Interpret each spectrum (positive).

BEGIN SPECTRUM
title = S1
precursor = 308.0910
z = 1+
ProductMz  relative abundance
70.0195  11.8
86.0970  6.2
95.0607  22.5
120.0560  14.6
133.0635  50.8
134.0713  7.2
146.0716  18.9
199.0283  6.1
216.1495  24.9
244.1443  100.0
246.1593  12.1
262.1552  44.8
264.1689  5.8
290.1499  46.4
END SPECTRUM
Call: Small ions: 95.0607 C5H7N2+, 86.0970 C5H12N+. Retention time: 2.7 min.

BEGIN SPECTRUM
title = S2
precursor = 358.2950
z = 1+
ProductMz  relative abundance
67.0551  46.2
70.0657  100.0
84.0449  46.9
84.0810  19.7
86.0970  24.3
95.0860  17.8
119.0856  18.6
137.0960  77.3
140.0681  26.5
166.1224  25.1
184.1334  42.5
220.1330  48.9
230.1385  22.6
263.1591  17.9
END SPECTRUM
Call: Tentative composition C20H40NO4+. Retention time: 2.9 min.
Assigned peaks: 67.0551: C5H7+; 70.0657: C4H8N+; 84.0449: C4H6NO+; 84.0810: C5H10N+; 86.0970: C5H12N+; 95.0860: C7H11+; 119.0856: C9H11+; 137.0960: C9H13O+; 166.1224: C10H16NO+ (C10H24O3 lost); 184.1334: C10H18NO2+ (C10H22O2 lost); 230.1385: C11H20NO4+ (C9H20 lost)

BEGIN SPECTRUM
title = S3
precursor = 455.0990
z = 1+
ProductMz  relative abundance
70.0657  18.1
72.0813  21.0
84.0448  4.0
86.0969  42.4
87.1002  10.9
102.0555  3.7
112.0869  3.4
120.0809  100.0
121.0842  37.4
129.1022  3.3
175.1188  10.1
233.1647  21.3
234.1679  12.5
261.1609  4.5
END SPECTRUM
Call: Small ions: 120.0809 C8H10N+, 86.0969 C5H12N+, 72.0813 C4H10N+, 70.0657 C4H8N+. Retention time: 2.9 min.

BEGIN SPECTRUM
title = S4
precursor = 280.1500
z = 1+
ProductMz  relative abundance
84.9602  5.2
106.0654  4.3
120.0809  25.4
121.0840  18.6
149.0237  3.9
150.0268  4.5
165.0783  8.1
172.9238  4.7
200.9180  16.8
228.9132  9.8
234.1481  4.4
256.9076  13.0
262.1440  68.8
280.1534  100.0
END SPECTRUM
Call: Likely inorganic or metal-containing ion. A better scan would help confirm this. Retention time: 3.0 min.

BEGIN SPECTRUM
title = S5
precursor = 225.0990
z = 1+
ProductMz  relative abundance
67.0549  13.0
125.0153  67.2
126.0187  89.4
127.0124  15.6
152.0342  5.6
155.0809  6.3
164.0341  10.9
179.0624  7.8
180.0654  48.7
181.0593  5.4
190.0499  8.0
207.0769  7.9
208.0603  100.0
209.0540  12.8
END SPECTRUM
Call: Small ions: 126.0187 C5H4NO3+, 67.0549 C5H7+. Retention time: 3.0 min.

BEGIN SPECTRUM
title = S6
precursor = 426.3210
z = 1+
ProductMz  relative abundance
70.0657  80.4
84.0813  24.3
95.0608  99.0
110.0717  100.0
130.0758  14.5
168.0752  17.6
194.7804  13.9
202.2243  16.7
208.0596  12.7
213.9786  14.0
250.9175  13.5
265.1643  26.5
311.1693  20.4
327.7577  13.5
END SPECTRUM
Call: Small ions: 95.0608 C5H7N2+, 84.0813 C5H10N+, 70.0657 C4H8N+. Retention time: 3.0 min.

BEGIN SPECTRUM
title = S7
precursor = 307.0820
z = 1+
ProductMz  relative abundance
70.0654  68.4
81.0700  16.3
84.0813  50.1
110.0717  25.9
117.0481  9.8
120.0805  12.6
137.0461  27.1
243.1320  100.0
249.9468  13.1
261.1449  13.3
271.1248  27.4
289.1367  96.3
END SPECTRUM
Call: Small ions: 84.0813 C5H10N+, 81.0700 C6H9+, 70.0654 C4H8N+. Retention time: 3.1 min.

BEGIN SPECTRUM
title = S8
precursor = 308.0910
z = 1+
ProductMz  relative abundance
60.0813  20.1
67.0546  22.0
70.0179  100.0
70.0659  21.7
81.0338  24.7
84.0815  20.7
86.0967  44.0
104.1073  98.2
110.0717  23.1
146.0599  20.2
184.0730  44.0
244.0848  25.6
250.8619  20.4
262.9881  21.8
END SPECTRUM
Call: Small ions: 104.1073 C5H14NO+, 86.0967 C5H12N+, 84.0815 C5H10N+, 70.0659 C4H8N+, 67.0546 C5H7+, 60.0813 C3H10N+. Retention time: 3.1 min.

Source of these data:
Species: Papio
Mass spectrometer: Q Exactive
Preparation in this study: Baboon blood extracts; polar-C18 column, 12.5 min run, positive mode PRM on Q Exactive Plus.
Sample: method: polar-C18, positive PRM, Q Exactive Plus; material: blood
Title: Massive UTEP BB Pos PRM 04192019
Accession: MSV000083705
